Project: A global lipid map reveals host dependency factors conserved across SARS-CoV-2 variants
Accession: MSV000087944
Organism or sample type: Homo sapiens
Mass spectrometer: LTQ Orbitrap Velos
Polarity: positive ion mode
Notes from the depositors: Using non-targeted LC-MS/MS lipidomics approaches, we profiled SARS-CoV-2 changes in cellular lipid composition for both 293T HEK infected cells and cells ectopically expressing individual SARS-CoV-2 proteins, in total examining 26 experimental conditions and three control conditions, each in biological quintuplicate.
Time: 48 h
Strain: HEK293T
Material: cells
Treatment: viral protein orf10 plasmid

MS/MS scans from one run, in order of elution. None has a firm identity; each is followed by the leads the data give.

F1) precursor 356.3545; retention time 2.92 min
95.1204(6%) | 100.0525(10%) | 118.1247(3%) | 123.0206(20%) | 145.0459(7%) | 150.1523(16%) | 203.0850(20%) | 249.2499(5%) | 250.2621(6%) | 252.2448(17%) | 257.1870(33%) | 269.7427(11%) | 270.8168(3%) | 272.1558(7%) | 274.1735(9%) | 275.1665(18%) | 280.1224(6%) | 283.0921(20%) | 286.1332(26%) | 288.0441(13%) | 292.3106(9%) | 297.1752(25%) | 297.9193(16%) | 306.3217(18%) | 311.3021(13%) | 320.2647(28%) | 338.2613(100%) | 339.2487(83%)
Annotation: Ion formula probably C22H46NO2+. This scan alone may not settle the call. Much of the strong signal is not assigned to this ion.

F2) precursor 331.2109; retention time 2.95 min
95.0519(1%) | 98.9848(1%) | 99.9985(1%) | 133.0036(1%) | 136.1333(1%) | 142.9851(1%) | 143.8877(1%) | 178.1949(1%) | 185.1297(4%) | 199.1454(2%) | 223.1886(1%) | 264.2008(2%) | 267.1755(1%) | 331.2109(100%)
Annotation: The ion is C15H32NaO6+. Another ion of the same compound would help confirm this.

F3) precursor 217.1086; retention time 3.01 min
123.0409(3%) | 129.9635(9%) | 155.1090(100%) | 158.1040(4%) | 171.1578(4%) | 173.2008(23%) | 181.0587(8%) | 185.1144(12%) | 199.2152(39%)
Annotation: Ion formula probably C10H17O5+. This scan alone may not settle the call. Much of the strong signal is not assigned to this ion.
